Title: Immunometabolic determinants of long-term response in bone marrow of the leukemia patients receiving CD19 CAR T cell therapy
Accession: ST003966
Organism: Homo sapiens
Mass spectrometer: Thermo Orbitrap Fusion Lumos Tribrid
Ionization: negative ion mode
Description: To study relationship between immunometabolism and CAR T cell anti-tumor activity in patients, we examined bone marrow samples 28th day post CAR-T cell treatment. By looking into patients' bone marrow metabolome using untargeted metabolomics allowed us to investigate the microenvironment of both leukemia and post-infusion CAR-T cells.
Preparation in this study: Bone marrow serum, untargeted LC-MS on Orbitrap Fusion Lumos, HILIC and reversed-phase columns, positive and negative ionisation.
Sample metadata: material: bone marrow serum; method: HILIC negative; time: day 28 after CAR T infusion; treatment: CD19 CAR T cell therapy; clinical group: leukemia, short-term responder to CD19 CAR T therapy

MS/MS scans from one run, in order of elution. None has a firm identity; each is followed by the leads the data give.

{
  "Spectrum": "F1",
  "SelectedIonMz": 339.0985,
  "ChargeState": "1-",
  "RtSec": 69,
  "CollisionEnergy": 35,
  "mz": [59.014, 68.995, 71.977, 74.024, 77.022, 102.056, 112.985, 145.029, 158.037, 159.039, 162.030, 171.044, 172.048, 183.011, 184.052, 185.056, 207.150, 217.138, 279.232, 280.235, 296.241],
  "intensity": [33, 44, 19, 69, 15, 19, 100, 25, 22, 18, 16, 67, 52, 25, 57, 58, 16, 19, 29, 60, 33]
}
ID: Small ions: 102.056 C4H8NO2-, 74.024 C2H4NO2-, 59.014 C2H3O2-.

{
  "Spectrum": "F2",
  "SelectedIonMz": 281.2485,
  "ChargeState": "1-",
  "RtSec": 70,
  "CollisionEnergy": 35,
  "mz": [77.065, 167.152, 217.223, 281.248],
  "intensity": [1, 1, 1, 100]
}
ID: Tentative composition C18H33O2-.

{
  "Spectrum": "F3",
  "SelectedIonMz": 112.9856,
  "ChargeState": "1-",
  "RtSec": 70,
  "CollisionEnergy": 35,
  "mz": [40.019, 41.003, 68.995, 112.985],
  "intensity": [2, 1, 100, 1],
  "assignment": ["", "", "CF3- loss of CO2", "precursor"]
}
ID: [M-H]- of C2HF3O2; a weak lead is Trifluoroacetic acid, O=C(O)C(F)(F)F or something close to it. Estimated probability 0.52.
Chance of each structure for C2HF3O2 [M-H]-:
0.49 Trifluoroacetic acid, O=C(O)C(F)(F)F
0.51 not listed

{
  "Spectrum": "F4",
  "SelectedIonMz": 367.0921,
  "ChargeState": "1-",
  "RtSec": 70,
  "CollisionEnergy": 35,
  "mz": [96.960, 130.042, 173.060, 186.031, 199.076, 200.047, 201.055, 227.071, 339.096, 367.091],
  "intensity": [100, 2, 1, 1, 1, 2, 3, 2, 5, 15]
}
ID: Ion formula C22H18ClO3-; adduct and structure open. The selected precursor is its M+2 isotope peak. The spectrum may be mixed.

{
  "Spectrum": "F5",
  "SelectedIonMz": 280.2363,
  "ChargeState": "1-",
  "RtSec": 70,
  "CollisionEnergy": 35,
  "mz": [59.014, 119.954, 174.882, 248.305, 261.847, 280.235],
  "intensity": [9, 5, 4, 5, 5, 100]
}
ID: Tentative composition C18H31O2-. The selected precursor is its M+1 isotope peak.

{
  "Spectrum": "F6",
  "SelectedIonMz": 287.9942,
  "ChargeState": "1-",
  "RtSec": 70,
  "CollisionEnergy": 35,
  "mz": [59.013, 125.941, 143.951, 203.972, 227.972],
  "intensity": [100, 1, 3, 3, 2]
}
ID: Small ions: 59.013 C2H3O2-. Ranked ion formulas (unconfirmed): C8H8N3O5P2- (93% of fragment height).

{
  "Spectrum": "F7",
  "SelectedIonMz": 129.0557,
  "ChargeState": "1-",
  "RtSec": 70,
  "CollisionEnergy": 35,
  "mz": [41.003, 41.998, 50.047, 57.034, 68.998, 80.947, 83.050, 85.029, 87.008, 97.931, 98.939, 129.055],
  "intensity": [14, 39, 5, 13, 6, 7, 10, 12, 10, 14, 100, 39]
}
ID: Ion formula C6H9O3-; adduct and structure open. Some main peaks are unassigned, so the spectrum may be mixed.

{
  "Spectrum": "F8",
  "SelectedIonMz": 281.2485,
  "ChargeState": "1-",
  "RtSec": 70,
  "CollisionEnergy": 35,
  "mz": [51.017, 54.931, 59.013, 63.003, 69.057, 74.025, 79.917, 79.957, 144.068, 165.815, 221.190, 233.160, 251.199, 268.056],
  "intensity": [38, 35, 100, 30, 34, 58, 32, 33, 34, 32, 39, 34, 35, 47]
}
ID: Tentative composition C18H33O2-. Some main peaks are unassigned, so the spectrum may be mixed.

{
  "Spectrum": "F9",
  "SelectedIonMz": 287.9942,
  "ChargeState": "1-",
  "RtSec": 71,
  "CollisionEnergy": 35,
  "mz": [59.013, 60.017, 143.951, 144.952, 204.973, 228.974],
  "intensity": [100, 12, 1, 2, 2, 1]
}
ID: Small ions: 59.013 C2H3O2-. Ranked ion formulas (unconfirmed): C8H8N3O5P2- (60% of fragment height).

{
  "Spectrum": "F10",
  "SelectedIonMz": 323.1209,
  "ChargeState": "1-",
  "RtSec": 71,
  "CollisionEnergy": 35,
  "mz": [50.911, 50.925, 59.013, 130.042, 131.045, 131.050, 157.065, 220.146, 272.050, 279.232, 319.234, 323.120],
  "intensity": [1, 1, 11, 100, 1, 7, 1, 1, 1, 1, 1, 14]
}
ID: Small ions: 59.013 C2H3O2-. Ranked ion formulas (unconfirmed): C20H20O2P- (74% of fragment height). The first would be C20H21O2P as [M-H]-.

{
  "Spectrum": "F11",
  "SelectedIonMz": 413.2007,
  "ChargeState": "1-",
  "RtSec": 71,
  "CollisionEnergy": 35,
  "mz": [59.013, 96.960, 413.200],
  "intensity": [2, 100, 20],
  "assignment": ["", "HO4S-", "precursor"]
}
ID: Likely formula C21H34O6S ([M-H]-, ion C21H33O6S-). Estimated probability 0.85.
Chance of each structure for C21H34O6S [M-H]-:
0.11 CC(O)C1(O)CCC2C3CC=C4CC(OS(=O)(=O)O)CCC4(C)C3CCC21C
0.06 N-Palmitoyl Arginine, CC12CCC3C(CCC4CCCCC43C)C1CCC2=CC(O)(O)OS(=O)(=O)O
0.83 not listed

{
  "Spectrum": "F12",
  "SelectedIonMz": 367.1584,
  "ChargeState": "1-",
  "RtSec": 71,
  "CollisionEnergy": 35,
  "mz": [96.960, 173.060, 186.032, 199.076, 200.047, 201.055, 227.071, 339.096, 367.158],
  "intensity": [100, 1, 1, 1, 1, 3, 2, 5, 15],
  "assignment": ["HO4S-", "", "", "", "", "", "", "", "precursor"]
}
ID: Tentatively dehydroepiandrosterone sulfate, CC12CCC3C(CC=C4CC(OS(=O)(=O)O)CCC43C)C1CCC2=O (C19H28O5S, [M-H]-). Estimated probability 0.65.
Chance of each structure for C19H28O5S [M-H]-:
0.65 dehydroepiandrosterone sulfate, CC12CCC3C(CC=C4CC(OS(=O)(=O)O)CCC43C)C1CCC2=O
0.05 CC1CC2C(CC=C3CC(OS(=O)(=O)O)CCC32C)C2CCC(=O)C12
0.04 CC12CCCCC1=CCC1C2CCC2(COS(=O)(=O)O)C(=O)CCC12
0.26 not listed

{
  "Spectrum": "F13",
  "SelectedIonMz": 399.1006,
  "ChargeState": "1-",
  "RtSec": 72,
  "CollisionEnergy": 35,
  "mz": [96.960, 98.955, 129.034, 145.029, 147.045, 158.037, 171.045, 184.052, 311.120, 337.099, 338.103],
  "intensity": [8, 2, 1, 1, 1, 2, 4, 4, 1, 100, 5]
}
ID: Ranked ion formulas (unconfirmed): C22H20ClO5- (75% of fragment height). The first would be C22H21ClO5 as [M-H]-. If C22H20ClO5-: peaks explained: 337.099 C21H18ClO2-, 171.045 C11H7O2-.

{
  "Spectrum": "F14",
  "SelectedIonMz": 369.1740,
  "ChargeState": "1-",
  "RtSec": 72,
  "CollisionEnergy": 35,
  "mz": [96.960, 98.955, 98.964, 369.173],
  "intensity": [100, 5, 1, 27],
  "assignment": ["HO4S-", "", "", "precursor"]
}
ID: Tentative composition C19H29O5S-. This ion alone may not settle the call. Estimated probability 0.86.

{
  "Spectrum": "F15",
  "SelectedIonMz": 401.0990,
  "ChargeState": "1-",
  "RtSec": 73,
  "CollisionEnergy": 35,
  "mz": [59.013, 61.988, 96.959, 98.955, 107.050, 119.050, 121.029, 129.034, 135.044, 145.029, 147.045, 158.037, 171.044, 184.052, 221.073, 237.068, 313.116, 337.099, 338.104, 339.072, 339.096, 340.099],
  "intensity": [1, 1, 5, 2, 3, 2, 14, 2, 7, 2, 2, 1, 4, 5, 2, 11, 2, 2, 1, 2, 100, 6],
  "assignment": ["", "", "", "", "", "", "C7H5O2-", "", "C8H7O2-", "", "", "", "", "", "", "", "", "", "", "", "C18H15N2O5- loss of CH2O3", ""]
}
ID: Tentative composition C19H17N2O8-. Estimated probability 0.51.

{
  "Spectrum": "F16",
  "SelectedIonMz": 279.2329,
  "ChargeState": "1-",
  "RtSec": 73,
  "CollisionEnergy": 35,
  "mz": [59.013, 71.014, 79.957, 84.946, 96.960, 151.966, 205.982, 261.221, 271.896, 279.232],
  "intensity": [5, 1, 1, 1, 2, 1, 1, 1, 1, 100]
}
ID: Probably FA 18:2, C18H32O2, as [M-H]-.

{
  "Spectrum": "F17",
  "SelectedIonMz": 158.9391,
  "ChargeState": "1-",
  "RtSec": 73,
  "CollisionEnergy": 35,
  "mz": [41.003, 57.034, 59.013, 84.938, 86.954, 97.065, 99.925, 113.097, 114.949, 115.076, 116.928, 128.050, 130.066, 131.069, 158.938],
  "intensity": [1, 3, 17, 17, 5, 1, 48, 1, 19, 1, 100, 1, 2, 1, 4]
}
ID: Likely inorganic or metal-containing ion. Estimated probability 0.80.

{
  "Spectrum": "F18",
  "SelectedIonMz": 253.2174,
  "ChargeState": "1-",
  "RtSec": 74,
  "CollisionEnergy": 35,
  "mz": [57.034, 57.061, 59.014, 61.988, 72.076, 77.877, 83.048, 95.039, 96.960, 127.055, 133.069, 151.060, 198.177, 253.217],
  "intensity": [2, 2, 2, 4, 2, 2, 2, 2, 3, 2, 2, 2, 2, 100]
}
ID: Ion formula C16H29O2-; adduct and structure open. A better scan would help confirm this.

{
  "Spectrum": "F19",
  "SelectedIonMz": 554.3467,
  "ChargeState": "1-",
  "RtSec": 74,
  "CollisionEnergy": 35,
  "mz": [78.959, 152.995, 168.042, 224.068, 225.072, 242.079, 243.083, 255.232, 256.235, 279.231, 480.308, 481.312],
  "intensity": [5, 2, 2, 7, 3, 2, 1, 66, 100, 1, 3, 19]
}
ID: Ion formula C26H53NO9P-; adduct and structure open. Some main peaks are unassigned, so the spectrum may be mixed.

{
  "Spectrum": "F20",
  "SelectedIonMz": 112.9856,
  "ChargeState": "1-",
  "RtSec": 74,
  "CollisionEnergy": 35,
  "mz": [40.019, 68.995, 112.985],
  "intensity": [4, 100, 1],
  "assignment": ["", "CF3- loss of CO2", "precursor"]
}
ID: [M-H]- of C2HF3O2; a weak lead is Trifluoroacetic acid, O=C(O)C(F)(F)F or something close to it. Estimated probability 0.52.
Chance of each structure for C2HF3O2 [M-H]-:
0.49 Trifluoroacetic acid, O=C(O)C(F)(F)F
0.51 not listed

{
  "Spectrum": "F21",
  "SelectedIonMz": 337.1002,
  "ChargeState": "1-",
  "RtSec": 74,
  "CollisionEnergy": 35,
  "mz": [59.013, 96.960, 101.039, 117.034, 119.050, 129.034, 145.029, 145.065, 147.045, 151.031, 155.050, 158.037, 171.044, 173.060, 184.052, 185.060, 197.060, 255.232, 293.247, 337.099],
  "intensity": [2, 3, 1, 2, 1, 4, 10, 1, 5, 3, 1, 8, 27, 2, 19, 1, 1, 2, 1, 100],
  "assignment": ["C2H3O2-", "", "", "C8H5O-", "", "C9H5O-", "C9H5O2-", "", "C9H7O2-", "C9H8Cl-", "", "C10H6O2-•", "C11H7O2-", "C11H9O2-", "C12H8O2-•", "C12H9O2-", "", "", "", "precursor"]
}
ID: Tentative composition C21H18ClO2-. Estimated probability 0.51.

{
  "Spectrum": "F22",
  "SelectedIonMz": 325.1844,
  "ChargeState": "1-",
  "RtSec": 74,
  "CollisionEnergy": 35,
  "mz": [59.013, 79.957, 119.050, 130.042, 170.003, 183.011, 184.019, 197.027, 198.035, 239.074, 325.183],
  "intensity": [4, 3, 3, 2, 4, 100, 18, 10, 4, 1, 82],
  "assignment": ["", "", "", "", "", "C8H7O3S-", "C8H8O3S-•", "C9H9O3S-", "", "", "precursor"]
}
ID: [M-H]- of C18H30O3S; a weak lead is 4-dodecan-6-ylbenzenesulfonic acid, CCCCCCC(CCCCC)c1ccc(S(=O)(=O)O)cc1 or something close to it. Estimated probability 0.52.
Chance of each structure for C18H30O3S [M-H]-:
0.30 4-dodecan-3-ylbenzenesulfonic acid, CCCCCCCCCC(CC)c1ccc(S(=O)(=O)O)cc1
0.09 4-dodecan-2-ylbenzenesulfonic acid, CCCCCCCCCCC(C)c1ccc(S(=O)(=O)O)cc1
0.03 4-dodecan-6-ylbenzenesulfonic acid, CCCCCCC(CCCCC)c1ccc(S(=O)(=O)O)cc1
0.03 4-(4,6,8-trimethylnonan-3-yl)benzenesulfonic acid, CCC(c1ccc(S(=O)(=O)O)cc1)C(C)CC(C)CC(C)C
0.55 not listed
